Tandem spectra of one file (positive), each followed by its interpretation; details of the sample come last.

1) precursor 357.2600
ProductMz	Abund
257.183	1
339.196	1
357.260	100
Composition C18H38NaO5+; not identified further. This ion alone may not settle the call. Eluted at 564 s.

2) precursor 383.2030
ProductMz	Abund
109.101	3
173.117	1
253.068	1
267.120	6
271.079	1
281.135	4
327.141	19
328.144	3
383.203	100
Likely Tributyl citrate, CCCCOC(=O)CC(O)(CC(=O)OCCCC)C(=O)OCCCC (C18H32O7, [M+Na]+). Class: Carboxylic acids and derivatives. (p = 0.86). Eluted at 581 s.
Ranked candidates for C18H32O7 [M+Na]+: Tributyl citrate, CCCCOC(=O)CC(O)(CC(=O)OCCCC)C(=O)OCCCC, p=0.86; tris(2-methylpropyl) 2-hydroxypropane-1,2,3-tricarboxylate, CC(C)COC(=O)CC(O)(CC(=O)OCC(C)C)C(=O)OCC(C)C, p=0.06; none of these, p=0.08
Fragment ions: 383.203: C18H32NaO7+ precursor; 327.141: C14H24NaO7+ (loss of C4H8); 281.135: C13H22NaO5+; 271.079: C10H16NaO7+; 267.120: C12H20NaO5+; 253.068: C10H14NaO6+; 173.117: C9H17O3+; 109.101: C8H13+

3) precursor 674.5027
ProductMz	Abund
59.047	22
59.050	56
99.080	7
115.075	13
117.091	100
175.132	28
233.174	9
Likely PPG (11), CC(O)COC(C)COC(C)COC(C)COC(C)COC(C)COC(C)COC(C)COC(C)COC(C)COC(C)CO (C33H68O12, [M+NH4]+). Class: Organooxygen compounds. (p = 0.88). Eluted at 524 s.
Ranked candidates for C33H68O12 [M+NH4]+: PPG (11), CC(O)COC(C)COC(C)COC(C)COC(C)COC(C)COC(C)COC(C)COC(C)COC(C)COC(C)CO, p=0.88; none of these, p=0.12
Fragment ions: 233.174: C12H25O4+; 175.132: C9H19O3+; 117.091: C6H13O2+; 115.075: C6H11O2+; 99.080: C6H11O+; 59.050: C3H7O+

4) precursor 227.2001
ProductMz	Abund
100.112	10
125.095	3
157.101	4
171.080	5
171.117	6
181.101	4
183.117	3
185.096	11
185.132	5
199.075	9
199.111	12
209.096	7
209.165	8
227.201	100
Composition C14H27O2+; not identified further. This scan alone may not settle the call. Eluted at 518 s.

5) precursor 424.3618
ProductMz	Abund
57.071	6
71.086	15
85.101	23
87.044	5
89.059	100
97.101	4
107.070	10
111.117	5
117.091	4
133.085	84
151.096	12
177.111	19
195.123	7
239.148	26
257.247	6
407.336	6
Likely Laureth-5, CCCCCCCCCCCCOCCOCCOCCOCCOCCO or a close isomer (C22H46O6, [M+NH4]+). Class: Organooxygen compounds. (p = 0.81). Eluted at 631 s.
Ranked candidates for C22H46O6 [M+NH4]+: Laureth-5, CCCCCCCCCCCCOCCOCCOCCOCCOCCO, p=0.81; none of these, p=0.19
Fragment ions: 407.336: C22H47O6+ (loss of NH3); 239.148: C10H23O6+; 195.123: C8H19O5+; 151.096: C6H15O4+; 117.091: C6H13O2+; 111.117: C8H15+; 107.070: C4H11O3+; 97.101: C7H13+; 87.044: C4H7O2+; 85.101: C6H13+; 71.086: C5H11+; 57.071: C4H9+

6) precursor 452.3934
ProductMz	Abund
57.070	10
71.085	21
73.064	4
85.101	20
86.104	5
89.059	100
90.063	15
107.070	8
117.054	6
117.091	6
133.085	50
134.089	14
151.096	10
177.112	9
[M+NH4]+ of C24H50O6; a weak lead is CCCCCCCCCCCCCCOCCOCCOCCOCCOCCO or something close to it. Class: Organooxygen compounds. (p = 0.64). Eluted at 643 s.
Ranked candidates for C24H50O6 [M+NH4]+: CCCCCCCCCCCCCCOCCOCCOCCOCCOCCO, p=0.64; none of these, p=0.36
Fragment ions: 151.096: C6H15O4+; 117.091: C6H13O2+; 117.054: C5H9O3+; 107.070: C4H11O3+; 85.101: C6H13+; 73.064: C4H9O+; 71.085: C5H11+; 57.070: C4H9+

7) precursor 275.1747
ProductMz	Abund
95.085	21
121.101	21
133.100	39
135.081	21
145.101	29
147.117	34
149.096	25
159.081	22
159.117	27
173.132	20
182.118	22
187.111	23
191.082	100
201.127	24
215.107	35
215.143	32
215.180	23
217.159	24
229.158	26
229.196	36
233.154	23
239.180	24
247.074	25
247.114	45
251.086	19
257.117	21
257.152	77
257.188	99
Composition C16H23N2O2+; not identified further. This scan alone may not settle the call. Eluted at 513 s.

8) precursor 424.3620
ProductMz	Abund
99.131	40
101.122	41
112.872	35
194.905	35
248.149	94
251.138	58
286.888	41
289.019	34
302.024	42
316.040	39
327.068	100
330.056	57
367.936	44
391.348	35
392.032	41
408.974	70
Composition C22H50NO6+; not identified further. This scan alone may not settle the call. Eluted at 628 s.

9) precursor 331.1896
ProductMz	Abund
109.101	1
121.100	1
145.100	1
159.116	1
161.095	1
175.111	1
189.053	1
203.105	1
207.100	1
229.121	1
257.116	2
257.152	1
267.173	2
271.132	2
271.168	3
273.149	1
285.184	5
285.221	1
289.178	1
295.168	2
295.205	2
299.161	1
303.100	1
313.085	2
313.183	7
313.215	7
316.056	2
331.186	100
Mass differences fit 2 H2O to 295.168, CH2O2 to 285.184, C2H4O2 to 271.168, CH2O2 + H2O to 267.173. By mass alone: 161.095 C11H13O+, 159.116 C12H15+, 109.101 C8H13+. Eluted at 516 s.

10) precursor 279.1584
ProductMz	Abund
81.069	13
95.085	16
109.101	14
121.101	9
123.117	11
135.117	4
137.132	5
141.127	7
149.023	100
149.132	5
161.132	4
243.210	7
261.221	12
Likely formula C16H22O4 ([M+H]+, ion C16H23O4+). This scan alone may not settle the call. (p = 0.75). Eluted at 584 s.
Ranked candidates for C16H22O4 [M+H]+: Dibutyl phthalate, CCCCOC(=O)c1ccccc1C(=O)OCCCC, p=0.14; Diisobutyl phthalate, CC(C)COC(=O)c1ccccc1C(=O)OCC(C)C, p=0.12; MEHP, CCCCC(CC)COC(=O)c1ccccc1C(=O)O, p=0.04; Octyl hydrogen phthalate, CCCCCCCCOC(=O)c1ccccc1C(=O)O, p=0.04; none of these, p=0.66
Fragment ions: 161.132: C12H17+; 149.132: C11H17+; 149.023: C8H5O3+; 141.127: C9H17O+; 137.132: C10H17+; 135.117: C10H15+; 123.117: C9H15+; 121.101: C9H13+; 109.101: C8H13+; 95.085: C7H11+; 81.069: C6H9+

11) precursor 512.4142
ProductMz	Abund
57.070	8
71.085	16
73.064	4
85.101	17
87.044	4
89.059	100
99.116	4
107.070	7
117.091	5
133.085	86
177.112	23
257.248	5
[M+NH4]+ of C26H54O8; a weak lead is Dodecylheptaglycol, CCCCCCCCCCCCOCCOCCOCCOCCOCCOCCOCCO or something close to it. Class: Organooxygen compounds. (p = 0.69). Eluted at 649 s.
Ranked candidates for C26H54O8 [M+NH4]+: Dodecylheptaglycol, CCCCCCCCCCCCOCCOCCOCCOCCOCCOCCOCCO, p=0.69; none of these, p=0.31
Fragment ions: 177.112: C8H17O4+; 133.085: C6H13O3+; 117.091: C6H13O2+; 107.070: C4H11O3+; 99.116: C7H15+; 89.059: C4H9O2+; 87.044: C4H7O2+; 85.101: C6H13+; 73.064: C4H9O+; 71.085: C5H11+; 57.070: C4H9+

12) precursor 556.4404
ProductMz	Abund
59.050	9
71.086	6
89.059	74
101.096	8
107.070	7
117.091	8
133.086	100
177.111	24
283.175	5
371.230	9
[M+NH4]+ of C28H58O9; a weak lead is Octaethylene glycol monododecyl ether, CCCCCCCCCCCCOCCOCCOCCOCCOCCOCCOCCOCCO or something close to it. Class: Organooxygen compounds. (p = 0.54). Eluted at 601 s.
Ranked candidates for C28H58O9 [M+NH4]+: Octaethylene glycol monododecyl ether, CCCCCCCCCCCCOCCOCCOCCOCCOCCOCCOCCOCCO, p=0.54; none of these, p=0.46
Fragment ions: 283.175: C12H27O7+; 177.111: C8H17O4+; 133.086: C6H13O3+; 117.091: C6H13O2+; 107.070: C4H11O3+; 101.096: C6H13O+; 89.059: C4H9O2+; 71.086: C5H11+; 59.050: C3H7O+

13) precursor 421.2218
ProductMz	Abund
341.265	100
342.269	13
Likely formula C18H38O7S ([M+Na]+, ion C18H38NaO7S+). Class: Organic sulfuric acids and derivatives. (p = 0.71). Eluted at 596 s.
Ranked candidates for C18H38O7S [M+Na]+: 2-[2-(2-dodecoxyethoxy)ethoxy]ethyl hydrogen sulfate, CCCCCCCCCCCCOCCOCCOCCOS(=O)(=O)O, p=0.41; 9,10,18-trihydroxyoctadecan-8-yl hydrogen sulfate, CCCCCCCC(OS(=O)(=O)O)C(O)C(O)CCCCCCCCO, p=0.08; CCCCCCCCCCCCC(COCCOCCO)OS(=O)(=O)O, p=0.04; 1,10,11-trihydroxyoctadecan-9-yl hydrogen sulfate, CCCCCCCC(O)C(O)C(CCCCCCCCO)OS(=O)(=O)O, p=0.04; none of these, p=0.43
Fragment ions: 341.265: C18H38NaO4+ (loss of SO3)

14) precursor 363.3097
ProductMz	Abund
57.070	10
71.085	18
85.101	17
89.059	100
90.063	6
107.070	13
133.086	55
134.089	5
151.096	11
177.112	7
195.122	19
[M+H]+ of C20H42O5; a weak lead is 3,6,9,12-Tetraoxatetracosan-1-ol, CCCCCCCCCCCCOCCOCCOCCOCCO or something close to it. Class: Organooxygen compounds. (p = 0.66). Eluted at 609 s.
Ranked candidates for C20H42O5 [M+H]+: 3,6,9,12-Tetraoxatetracosan-1-ol, CCCCCCCCCCCCOCCOCCOCCOCCO, p=0.66; none of these, p=0.34
Fragment ions: 195.122: C8H19O5+; 151.096: C6H15O4+; 107.070: C4H11O3+; 85.101: C6H13+; 71.085: C5H11+; 57.070: C4H9+

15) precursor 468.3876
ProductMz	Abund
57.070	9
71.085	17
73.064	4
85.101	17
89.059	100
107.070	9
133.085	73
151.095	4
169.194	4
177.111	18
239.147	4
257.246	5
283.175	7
[M+NH4]+ of C24H50O7; a weak lead is Hexaethylene glycol monododecyl ether, CCCCCCCCCCCCOCCOCCOCCOCCOCCOCCO or something close to it. Class: Organooxygen compounds. (p = 0.56). Eluted at 639 s.
Ranked candidates for C24H50O7 [M+NH4]+: Hexaethylene glycol monododecyl ether, CCCCCCCCCCCCOCCOCCOCCOCCOCCOCCO, p=0.56; none of these, p=0.44
Fragment ions: 283.175: C12H27O7+; 169.194: C12H25+; 151.095: C6H15O4+; 107.070: C4H11O3+; 85.101: C6H13+; 73.064: C4H9O+; 71.085: C5H11+; 57.070: C4H9+

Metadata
Source given for the study: environmental samples
MS platform: LTQ Orbitrap Elite
Study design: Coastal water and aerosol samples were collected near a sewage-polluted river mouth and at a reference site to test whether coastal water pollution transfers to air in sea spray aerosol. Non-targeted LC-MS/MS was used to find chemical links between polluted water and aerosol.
Sample: material: sea spray aerosol on filter
Study: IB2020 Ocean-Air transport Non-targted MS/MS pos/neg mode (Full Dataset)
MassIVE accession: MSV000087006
